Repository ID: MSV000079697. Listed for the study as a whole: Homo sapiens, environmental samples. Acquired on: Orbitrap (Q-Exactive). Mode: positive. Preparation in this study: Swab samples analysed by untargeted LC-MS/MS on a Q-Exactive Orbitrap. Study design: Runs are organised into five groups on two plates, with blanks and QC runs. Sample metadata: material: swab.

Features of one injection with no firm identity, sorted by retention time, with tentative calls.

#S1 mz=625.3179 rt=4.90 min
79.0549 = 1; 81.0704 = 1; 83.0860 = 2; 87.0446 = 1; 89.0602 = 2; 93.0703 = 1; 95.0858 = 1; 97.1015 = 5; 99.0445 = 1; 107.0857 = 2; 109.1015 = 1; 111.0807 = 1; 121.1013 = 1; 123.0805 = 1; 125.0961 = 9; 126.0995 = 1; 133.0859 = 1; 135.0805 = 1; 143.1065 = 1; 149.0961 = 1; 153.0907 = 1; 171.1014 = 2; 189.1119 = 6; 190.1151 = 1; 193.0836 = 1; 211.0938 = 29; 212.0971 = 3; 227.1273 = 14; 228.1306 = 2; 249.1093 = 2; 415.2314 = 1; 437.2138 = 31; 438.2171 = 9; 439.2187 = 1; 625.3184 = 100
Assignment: Best ion formula, uncertain: C30H50NaO12+.

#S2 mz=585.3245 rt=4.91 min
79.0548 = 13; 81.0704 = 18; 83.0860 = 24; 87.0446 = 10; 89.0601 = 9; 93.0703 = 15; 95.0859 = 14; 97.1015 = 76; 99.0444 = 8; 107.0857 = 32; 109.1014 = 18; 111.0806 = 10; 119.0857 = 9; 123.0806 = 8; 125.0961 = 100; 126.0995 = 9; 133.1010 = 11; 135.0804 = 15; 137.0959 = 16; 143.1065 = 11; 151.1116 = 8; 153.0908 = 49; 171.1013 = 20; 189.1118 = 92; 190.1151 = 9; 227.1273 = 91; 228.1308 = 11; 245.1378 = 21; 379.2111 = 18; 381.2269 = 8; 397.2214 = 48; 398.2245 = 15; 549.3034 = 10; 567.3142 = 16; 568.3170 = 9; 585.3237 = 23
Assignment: Mass differences fit H2O to 567.3142, 2 H2O to 549.3034. Best ion formula, uncertain: C30H49O11+.

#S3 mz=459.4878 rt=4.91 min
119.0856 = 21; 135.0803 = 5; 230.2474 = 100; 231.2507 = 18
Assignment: Best ion formula, uncertain: C28H63N2O2+. Estimated probability 0.68.

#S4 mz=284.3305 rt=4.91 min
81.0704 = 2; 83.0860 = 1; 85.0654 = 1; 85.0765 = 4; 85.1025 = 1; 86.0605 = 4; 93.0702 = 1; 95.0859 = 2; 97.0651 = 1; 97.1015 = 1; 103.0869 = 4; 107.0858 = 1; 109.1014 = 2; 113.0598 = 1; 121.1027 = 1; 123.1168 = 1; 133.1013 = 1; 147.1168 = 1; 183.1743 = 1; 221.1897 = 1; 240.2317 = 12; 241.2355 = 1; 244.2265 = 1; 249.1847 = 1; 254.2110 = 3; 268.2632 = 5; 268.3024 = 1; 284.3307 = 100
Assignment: Ion formula C19H42N+; adduct and structure open. This scan alone may not settle the call.

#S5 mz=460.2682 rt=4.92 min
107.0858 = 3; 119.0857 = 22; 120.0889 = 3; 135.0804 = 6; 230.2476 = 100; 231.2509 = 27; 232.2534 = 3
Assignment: Best ion formula, uncertain: C26H38NO6+. This scan alone may not settle the call. Estimated probability 0.86.

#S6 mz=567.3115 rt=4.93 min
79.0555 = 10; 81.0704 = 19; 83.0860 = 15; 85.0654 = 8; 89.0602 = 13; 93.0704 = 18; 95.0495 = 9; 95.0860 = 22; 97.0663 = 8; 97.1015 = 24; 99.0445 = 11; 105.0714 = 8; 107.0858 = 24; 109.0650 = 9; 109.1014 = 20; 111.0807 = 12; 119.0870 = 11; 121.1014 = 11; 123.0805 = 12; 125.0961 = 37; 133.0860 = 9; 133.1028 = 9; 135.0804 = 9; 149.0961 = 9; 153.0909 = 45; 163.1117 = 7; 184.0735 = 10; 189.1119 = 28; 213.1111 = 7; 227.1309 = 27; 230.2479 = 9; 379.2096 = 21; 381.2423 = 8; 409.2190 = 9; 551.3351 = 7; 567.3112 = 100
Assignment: By mass alone: 125.0961 C8H13O+, 109.1014 C8H13+, 107.0858 C8H11+, 97.1015 C7H13+, 95.0860 C7H11+. No formula scored well. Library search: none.

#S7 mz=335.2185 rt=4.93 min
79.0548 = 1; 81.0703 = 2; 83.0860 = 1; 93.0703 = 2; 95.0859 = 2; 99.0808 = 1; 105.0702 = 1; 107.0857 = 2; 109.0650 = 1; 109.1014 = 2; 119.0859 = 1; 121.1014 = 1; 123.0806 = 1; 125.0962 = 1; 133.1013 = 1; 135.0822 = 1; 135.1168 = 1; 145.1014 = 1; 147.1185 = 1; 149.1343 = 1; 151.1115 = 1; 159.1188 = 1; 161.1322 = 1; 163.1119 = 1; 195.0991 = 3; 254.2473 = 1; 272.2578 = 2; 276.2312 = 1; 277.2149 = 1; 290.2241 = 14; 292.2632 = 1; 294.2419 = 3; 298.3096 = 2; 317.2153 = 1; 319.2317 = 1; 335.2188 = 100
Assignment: Best ion formula, uncertain: C18H32NaO4+. This scan alone may not settle the call.

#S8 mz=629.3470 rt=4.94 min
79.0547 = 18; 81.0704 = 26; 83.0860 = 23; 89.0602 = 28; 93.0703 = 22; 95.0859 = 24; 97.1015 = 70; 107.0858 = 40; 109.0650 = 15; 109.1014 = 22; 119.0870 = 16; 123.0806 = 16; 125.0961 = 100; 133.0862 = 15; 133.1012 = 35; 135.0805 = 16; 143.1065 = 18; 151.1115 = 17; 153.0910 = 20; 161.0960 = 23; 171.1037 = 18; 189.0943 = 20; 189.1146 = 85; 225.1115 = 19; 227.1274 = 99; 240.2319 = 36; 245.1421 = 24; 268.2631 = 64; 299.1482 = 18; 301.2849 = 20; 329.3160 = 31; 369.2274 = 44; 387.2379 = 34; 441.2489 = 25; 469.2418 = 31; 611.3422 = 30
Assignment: By mass alone: 133.1012 C10H13+, 125.0961 C8H13O+, 107.0858 C8H11+, 97.1015 C7H13+, 89.0602 C4H9O2+. Often a marker: 89.0602 (polyethylene glycol unit); isomers are possible. No formula scored well. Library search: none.

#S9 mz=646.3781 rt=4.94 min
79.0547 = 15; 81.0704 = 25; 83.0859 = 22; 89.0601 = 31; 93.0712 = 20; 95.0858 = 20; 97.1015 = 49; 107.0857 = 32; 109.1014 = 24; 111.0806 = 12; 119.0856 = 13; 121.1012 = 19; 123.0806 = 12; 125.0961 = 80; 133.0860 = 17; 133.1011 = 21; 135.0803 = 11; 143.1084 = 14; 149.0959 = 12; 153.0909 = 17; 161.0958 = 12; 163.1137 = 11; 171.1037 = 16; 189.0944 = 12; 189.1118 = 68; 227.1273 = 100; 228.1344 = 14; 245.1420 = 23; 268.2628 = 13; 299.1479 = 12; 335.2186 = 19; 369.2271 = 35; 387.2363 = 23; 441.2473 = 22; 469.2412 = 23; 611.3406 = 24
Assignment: Mass differences fit H2O + NH3 to 611.3406. Best ion formula, uncertain: C32H56NO12+. This ion alone may not settle the call. Estimated probability 0.63.

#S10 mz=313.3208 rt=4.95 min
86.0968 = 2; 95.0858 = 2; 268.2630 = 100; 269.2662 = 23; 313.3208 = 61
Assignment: Mass differences fit C2H7N to 268.2630. [M+H]+ of C19H40N2O; probably N-[3-(dimethylamino)propyl]tetradecanamide, CCCCCCCCCCCCCC(=O)NCCCN(C)C or a near isomer. Likely class: Fatty Acyls. Estimated probability 0.81.
Ranked candidates for C19H40N2O [M+H]+: N-[3-(dimethylamino)propyl]tetradecanamide, CCCCCCCCCCCCCC(=O)NCCCN(C)C (0.81) | other (0.19)

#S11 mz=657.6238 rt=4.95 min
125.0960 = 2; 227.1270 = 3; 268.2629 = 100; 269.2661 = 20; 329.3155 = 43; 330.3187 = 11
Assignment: Best ion formula, uncertain: C38H81N4O4+. Estimated probability 0.82.
Ranked candidates for C19H40N2O2 [2M+H]+: N,N-dimethyl-3-(tetradecanoylamino)propan-1-amine oxide, CCCCCCCCCCCCCC(=O)NCCC[N+](C)(C)[O-] (0.30) | other (0.70)

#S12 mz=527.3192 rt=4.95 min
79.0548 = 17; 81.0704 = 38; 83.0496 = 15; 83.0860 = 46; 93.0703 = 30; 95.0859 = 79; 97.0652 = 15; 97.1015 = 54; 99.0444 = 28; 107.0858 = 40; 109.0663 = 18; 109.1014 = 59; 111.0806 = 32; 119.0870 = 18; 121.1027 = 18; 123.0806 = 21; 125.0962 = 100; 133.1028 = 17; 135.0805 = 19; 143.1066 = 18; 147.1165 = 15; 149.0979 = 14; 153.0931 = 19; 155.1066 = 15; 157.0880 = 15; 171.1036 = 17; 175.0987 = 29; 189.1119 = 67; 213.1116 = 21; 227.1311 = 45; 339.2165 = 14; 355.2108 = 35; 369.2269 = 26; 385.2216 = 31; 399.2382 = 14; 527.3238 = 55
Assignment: By mass alone: 125.0962 C8H13O+, 109.1014 C8H13+, 97.1015 C7H13+, 95.0859 C7H11+, 83.0860 C6H11+. No formula scored well. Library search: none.

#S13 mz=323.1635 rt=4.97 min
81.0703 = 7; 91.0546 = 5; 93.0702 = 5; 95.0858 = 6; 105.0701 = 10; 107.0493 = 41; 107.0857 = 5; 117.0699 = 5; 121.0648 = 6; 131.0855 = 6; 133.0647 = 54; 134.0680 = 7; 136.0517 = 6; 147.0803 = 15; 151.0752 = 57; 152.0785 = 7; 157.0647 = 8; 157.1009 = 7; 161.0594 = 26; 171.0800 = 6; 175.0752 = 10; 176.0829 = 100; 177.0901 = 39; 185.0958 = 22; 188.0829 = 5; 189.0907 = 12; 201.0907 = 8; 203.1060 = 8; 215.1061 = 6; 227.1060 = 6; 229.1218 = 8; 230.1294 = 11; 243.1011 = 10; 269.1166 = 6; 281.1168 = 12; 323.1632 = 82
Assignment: Mass differences fit C3H6 to 281.1168. By mass alone: 157.1009 C12H13+, 147.0803 C10H11O+, 107.0493 C7H7O+, 105.0701 C8H9+, 81.0703 C6H9+. Candidate ion formulas, none certain: C21H23O3+ (score 0.80, explains 86%). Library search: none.

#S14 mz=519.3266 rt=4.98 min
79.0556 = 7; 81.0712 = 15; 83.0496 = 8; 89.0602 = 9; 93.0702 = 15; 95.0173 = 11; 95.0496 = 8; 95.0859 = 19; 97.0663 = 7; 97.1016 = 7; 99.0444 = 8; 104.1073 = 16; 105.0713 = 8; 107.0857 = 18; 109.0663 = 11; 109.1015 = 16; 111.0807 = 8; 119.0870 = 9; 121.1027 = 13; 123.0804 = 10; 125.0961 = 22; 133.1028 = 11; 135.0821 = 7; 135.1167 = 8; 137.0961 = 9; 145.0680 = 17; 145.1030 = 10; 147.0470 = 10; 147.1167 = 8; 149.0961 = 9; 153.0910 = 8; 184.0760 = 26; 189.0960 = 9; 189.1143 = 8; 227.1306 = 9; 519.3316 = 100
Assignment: By mass alone: 125.0961 C8H13O+, 109.1015 C8H13+, 107.0857 C8H11+, 104.1073 C5H14NO+, 95.0859 C7H11+. Often a marker: 104.1073 (choline); isomers are possible. No formula scored well. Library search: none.

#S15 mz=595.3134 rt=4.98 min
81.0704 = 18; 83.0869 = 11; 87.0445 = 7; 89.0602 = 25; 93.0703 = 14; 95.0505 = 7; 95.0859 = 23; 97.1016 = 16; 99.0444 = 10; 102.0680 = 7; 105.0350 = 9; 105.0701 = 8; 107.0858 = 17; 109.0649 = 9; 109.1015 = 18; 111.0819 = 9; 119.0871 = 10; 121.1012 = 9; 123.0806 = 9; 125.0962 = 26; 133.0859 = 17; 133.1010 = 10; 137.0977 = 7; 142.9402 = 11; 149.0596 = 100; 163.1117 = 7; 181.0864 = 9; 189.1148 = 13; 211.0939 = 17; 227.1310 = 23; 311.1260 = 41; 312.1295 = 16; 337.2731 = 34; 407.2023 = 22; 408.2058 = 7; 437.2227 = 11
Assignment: By mass alone: 125.0962 C8H13O+, 109.1015 C8H13+, 95.0859 C7H11+, 89.0602 C4H9O2+, 81.0704 C6H9+. Often a marker: 89.0602 (polyethylene glycol unit); isomers are possible. No formula scored well. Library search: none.

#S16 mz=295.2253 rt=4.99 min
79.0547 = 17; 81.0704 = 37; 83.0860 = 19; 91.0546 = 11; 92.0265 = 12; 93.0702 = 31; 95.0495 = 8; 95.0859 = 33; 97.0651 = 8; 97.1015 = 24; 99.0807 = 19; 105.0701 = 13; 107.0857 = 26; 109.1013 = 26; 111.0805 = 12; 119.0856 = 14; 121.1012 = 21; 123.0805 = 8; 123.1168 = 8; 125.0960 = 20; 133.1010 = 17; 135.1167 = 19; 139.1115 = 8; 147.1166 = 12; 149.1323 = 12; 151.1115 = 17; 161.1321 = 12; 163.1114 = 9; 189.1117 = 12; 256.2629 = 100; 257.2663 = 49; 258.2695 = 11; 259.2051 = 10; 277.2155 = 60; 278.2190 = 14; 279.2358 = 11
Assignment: Mass differences fit H2O to 277.2155, 2 H2O to 259.2051. Ion formula C18H31O3+; adduct and structure open. Estimated probability 1.00.
